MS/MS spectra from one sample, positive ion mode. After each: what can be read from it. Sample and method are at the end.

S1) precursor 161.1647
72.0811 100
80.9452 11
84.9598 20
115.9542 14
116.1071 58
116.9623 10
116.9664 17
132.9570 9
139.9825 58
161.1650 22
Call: Ion C8H21N2O+, likely [M+H]+ of C8H20N2O; structure open. Class: Organonitrogen compounds. Confidence 0.79. RT 0.6 min.
Ranked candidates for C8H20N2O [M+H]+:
  38% 2-[2-(dimethylamino)ethoxy]-N,N-dimethylethanamine, CN(C)CCOCCN(C)C
  62% other
Fragment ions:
  72.0811 C4H10N+ loss of C4H11NO
  116.1071 C6H14NO+ loss of C2H7N
  161.1650 C8H21N2O+ precursor

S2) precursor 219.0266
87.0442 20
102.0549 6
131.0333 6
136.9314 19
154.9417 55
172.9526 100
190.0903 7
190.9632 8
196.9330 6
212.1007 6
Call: Likely inorganic or metal-containing ion. Confidence 0.80. RT 0.7 min.

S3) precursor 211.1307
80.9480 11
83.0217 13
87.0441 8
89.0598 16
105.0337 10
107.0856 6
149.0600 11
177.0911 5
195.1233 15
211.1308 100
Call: The ion is C10H20NaO3+. This ion alone may not settle the call. RT 3.3 min.

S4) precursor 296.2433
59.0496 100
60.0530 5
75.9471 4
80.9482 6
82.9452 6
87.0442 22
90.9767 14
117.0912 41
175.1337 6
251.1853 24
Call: Tentative composition C14H34NO5+. Confidence 0.71. RT 3.6 min.
Ranked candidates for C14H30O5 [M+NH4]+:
  27% CCOCC(C)OCC(C)OCC(C)OCC(C)O
  8% 2-[2-[2-(2-ethoxypropoxy)propoxy]propoxy]propan-1-ol, CCOC(C)COC(C)COC(C)COC(C)CO
  3% CCOCCCOCCCOCCCOCCCO (in silico)
  62% other
Fragment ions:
  59.0496 C3H7O+
  87.0442 C4H7O2+
  117.0912 C6H13O2+
  251.1853 C12H27O5+ loss of C2H7N

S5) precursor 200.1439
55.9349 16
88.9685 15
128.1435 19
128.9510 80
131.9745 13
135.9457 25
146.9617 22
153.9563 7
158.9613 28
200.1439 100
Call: No confident match or formula. RT 3.9 min.

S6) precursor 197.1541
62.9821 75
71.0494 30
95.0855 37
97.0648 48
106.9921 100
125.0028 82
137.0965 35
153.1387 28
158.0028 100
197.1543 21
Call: The ion is C12H21O2+. Much of the strong signal is not assigned to this ion. RT 4.1 min.

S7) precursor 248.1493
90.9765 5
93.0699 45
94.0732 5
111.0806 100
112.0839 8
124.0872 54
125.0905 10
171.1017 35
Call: Low-mass fragments fit 171.1017 C9H15O3+, 124.0872 C6H10N3+, 111.0806 C7H11O+. RT 4.1 min.

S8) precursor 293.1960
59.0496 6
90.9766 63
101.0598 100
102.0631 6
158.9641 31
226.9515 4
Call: Ion C14H29O6+, likely [M+H]+ of C14H28O6; structure open. Confidence 0.78. RT 4.3 min.
Fragment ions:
  59.0496 C3H7O+
  101.0598 C5H9O2+

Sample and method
Acquired on: Q Exactive
Study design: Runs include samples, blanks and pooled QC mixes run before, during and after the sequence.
Project: Laboratory UC Berkeley Metabolomics
Accession: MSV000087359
